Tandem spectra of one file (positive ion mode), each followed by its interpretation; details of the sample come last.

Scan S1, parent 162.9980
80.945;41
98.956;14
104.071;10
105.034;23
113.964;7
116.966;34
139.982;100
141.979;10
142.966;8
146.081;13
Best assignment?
Reads as inorganic or metal-containing ion. Estimated probability 0.80. RT = 8.4 min

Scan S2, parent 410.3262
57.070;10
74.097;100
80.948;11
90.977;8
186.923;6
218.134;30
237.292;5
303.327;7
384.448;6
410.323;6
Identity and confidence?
Ion formula C24H44NO4+; adduct and structure open. A better scan would help confirm this. Estimated probability 0.95. RT = 8.4 min.
Assigned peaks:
  57.070 C4H9+

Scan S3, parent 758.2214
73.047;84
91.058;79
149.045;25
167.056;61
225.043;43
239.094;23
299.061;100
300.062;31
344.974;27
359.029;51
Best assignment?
Low-mass fragments fit 149.045 C5H9O5+. No confident formula. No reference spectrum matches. RT = 8.4 min

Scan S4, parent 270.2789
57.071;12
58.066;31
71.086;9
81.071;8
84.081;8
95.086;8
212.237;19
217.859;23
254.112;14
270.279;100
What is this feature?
C17H36NO+; most likely C17H35NO as [M+H]+. No structure assigned. Estimated probability 0.80. RT = 8.5 min.
Assigned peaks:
  57.071 C4H9+
  58.066 C3H8N+
  71.086 C5H11+ loss of C12H25NO
  81.071 C6H9+ loss of C11H27NO
  84.081 C5H10N+ loss of C12H26O
  95.086 C7H11+ loss of C10H25NO
  270.279 C17H36NO+ (precursor)

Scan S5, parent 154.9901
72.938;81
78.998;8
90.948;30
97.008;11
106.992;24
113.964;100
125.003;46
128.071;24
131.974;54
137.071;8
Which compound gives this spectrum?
Likely iron adduct ion: FeC4H7N2O+. Estimated probability 0.90. RT = 8.5 min

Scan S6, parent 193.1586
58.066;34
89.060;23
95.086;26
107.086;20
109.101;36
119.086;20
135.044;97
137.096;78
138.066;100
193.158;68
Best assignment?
C13H21O+; most likely C13H20O as [M+H]+. No structure assigned. RT = 8.5 min

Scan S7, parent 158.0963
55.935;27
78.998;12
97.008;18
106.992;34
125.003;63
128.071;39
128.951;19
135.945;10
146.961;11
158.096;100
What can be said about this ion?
No confident formula. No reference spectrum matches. RT = 8.5 min

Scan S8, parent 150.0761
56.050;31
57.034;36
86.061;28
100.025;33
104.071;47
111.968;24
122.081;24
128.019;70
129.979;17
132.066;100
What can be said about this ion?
C5H12NO4+; most likely C5H11NO4 as [M+H]+. No structure assigned. RT = 8.5 min

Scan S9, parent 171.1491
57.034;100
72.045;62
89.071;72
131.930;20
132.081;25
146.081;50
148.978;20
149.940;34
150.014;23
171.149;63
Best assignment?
C9H19N2O+; most likely C9H18N2O as [M+H]+. No structure assigned. Estimated probability 0.81. RT = 8.5 min.
Assigned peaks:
  57.034 C3H5O+ loss of C6H14N2
  72.045 C3H6NO+ loss of C6H13N
  89.071 C3H9N2O+ loss of C6H10
  171.149 C9H19N2O+ (precursor)

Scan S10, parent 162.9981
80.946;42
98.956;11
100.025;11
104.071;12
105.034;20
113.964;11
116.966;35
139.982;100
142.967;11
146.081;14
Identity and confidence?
Reads as inorganic or metal-containing ion. Estimated probability 0.80. RT = 8.5 min

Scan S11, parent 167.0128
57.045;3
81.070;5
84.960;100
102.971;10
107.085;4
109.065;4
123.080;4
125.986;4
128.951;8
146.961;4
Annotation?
Reads as inorganic or metal-containing ion. A better scan would help confirm this. Estimated probability 0.78. RT = 8.5 min

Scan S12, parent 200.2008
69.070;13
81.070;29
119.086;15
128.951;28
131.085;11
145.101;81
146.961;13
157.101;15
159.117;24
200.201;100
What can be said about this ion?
C12H26NO+; most likely C12H25NO as [M+H]+. No structure assigned. Some main peaks are unassigned, so the spectrum may be mixed. RT = 8.5 min

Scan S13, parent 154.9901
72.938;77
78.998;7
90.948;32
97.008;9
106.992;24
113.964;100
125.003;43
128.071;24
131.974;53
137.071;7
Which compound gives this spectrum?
Likely iron adduct ion: FeC4H7N2O+. Estimated probability 0.90. RT = 8.6 min

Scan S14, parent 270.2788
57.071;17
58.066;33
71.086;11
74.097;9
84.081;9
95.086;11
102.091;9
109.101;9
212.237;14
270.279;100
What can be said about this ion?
C17H36NO+; most likely C17H35NO as [M+H]+. No structure assigned. Estimated probability 0.79. RT = 8.6 min.
Assigned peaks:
  57.071 C4H9+
  58.066 C3H8N+
  71.086 C5H11+ loss of C12H25NO
  74.097 C4H12N+ loss of C13H24O
  84.081 C5H10N+ loss of C12H26O
  95.086 C7H11+ loss of C10H25NO
  102.091 C5H12NO+ loss of C12H24
  109.101 C8H13+ loss of C9H23NO
  270.279 C17H36NO+ (precursor)

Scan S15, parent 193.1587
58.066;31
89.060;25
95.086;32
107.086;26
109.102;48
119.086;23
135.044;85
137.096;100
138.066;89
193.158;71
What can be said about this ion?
C13H21O+; most likely C13H20O as [M+H]+. No structure assigned. Estimated probability 0.79. RT = 8.6 min.
Assigned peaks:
  95.086 C7H11+ loss of C6H10O
  107.086 C8H11+ loss of C5H10O
  109.102 C8H13+ loss of C5H8O
  119.086 C9H11+ loss of C4H10O
  137.096 C9H13O+ loss of C4H8
  193.158 C13H21O+ (precursor)

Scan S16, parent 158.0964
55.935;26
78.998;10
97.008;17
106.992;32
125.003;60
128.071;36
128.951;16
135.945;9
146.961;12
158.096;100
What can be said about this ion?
No confident formula. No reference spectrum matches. RT = 8.6 min

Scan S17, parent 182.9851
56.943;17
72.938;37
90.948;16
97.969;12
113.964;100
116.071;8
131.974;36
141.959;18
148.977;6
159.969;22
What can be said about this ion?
Reads as inorganic or metal-containing ion. Estimated probability 0.80. RT = 8.6 min

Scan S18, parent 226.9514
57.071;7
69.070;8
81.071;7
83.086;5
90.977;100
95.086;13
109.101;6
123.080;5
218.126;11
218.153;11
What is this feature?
Likely salt cluster ion: C3H3O6Na4+. Estimated probability 0.97. RT = 8.6 min

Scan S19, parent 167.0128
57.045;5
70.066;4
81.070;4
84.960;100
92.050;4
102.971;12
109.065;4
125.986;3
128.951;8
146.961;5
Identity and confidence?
Reads as inorganic or metal-containing ion. A better scan would help confirm this. Estimated probability 0.78. RT = 8.6 min

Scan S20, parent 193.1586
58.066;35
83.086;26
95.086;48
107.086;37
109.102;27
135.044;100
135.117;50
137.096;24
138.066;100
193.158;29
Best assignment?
Ion formula C13H21O+; adduct and structure open. Estimated probability 1.00. RT = 8.7 min.
Chance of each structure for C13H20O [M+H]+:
  beta-ionone, CC(=O)C=CC1=C(C)CCCC1(C)C (0.28)
  pseudoionone, CC(=O)C=CC=C(C)CCC=C(C)C (0.15)
  gamma-ionone, C=C1CCCC(C)(C)C1C=CC(C)=O (0.08)
  not listed (0.49)
Assigned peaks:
  83.086 C6H11+ loss of C7H10O
  95.086 C7H11+ loss of C6H10O
  107.086 C8H11+ loss of C5H10O
  109.102 C8H13+ loss of C5H8O
  135.117 C10H15+ loss of C3H6O
  137.096 C9H13O+ loss of C4H8
  193.158 C13H21O+ (precursor)

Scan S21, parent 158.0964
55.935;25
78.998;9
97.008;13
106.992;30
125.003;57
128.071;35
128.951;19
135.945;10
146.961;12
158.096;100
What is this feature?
No confident formula. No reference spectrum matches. RT = 8.7 min

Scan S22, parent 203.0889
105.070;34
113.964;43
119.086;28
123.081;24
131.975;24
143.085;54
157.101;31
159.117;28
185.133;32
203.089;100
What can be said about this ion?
Low-mass fragments fit 157.101 C12H13+, 119.086 C9H11+, 105.070 C8H9+. No confident formula. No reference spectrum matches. RT = 8.7 min

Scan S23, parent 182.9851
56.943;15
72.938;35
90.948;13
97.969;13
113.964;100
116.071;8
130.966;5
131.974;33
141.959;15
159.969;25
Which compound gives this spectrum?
Reads as inorganic or metal-containing ion. Estimated probability 0.80. RT = 8.7 min

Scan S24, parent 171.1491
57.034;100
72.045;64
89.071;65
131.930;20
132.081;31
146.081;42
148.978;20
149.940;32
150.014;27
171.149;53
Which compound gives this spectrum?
C9H19N2O+; most likely C9H18N2O as [M+H]+. No structure assigned. RT = 8.7 min

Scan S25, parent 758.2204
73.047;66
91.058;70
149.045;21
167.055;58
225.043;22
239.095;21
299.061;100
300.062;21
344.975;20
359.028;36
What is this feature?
Reads as siloxane background ion. Estimated probability 0.95. RT = 8.7 min

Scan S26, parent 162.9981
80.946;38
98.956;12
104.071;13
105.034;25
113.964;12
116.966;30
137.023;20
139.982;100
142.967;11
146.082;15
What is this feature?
Reads as inorganic or metal-containing ion. A better scan would help confirm this. Estimated probability 0.78. RT = 8.7 min

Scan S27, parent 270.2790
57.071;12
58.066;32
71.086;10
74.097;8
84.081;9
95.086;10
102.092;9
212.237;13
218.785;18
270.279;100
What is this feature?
C17H36NO+; most likely C17H35NO as [M+H]+. No structure assigned. Estimated probability 0.79. RT = 8.7 min.
Assigned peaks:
  57.071 C4H9+
  58.066 C3H8N+
  71.086 C5H11+ loss of C12H25NO
  74.097 C4H12N+ loss of C13H24O
  84.081 C5H10N+ loss of C12H26O
  95.086 C7H11+ loss of C10H25NO
  102.092 C5H12NO+ loss of C12H24
  270.279 C17H36NO+ (precursor)

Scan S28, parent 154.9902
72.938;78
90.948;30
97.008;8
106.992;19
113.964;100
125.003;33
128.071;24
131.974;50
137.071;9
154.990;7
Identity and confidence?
Likely iron adduct ion: FeC4H7N2O+. Estimated probability 0.90. RT = 8.7 min

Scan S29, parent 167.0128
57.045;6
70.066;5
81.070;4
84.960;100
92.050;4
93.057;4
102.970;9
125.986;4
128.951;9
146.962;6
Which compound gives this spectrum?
Reads as inorganic or metal-containing ion. A better scan would help confirm this. Estimated probability 0.78. RT = 8.7 min

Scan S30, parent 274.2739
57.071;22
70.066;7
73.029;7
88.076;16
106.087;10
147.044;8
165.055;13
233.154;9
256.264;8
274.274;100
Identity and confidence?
Tentatively Lauryldiethanolamine, CCCCCCCCCCCCN(CCO)CCO or a related isomer (C16H35NO2, [M+H]+). Estimated probability 0.58. RT = 8.7 min.
Chance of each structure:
  Lauryldiethanolamine, CCCCCCCCCCCCN(CCO)CCO as [M+H]+ (0.58)
  Palmitic acid, CCCCCCCCCCCCCCCC(=O)O as [M+NH4]+ (0.08)
  Methyl pentadecanoate, CCCCCCCCCCCCCCC(=O)OC as [M+NH4]+ (0.06)
  not listed (0.28)
Assigned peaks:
  57.071 C4H9+
  70.066 C4H8N+
  73.029 C3H5O2+
  88.076 C4H10NO+ loss of C12H26O
  106.087 C4H12NO2+ loss of C12H24
  256.264 C16H34NO+ loss of H2O
  274.274 C16H36NO2+ (precursor)

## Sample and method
Source given for the study: environmental samples
MS platform: Q Exactive HF
Preparation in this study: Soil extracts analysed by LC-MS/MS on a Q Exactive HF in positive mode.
Sample: setting: forest; method: positive mode LC-MS/MS, Q Exactive HF; material: forest soil
Data set: Tuebingen Forest Soil Meta-Metabolome
Keywords: Soil, Meta-Metabolome
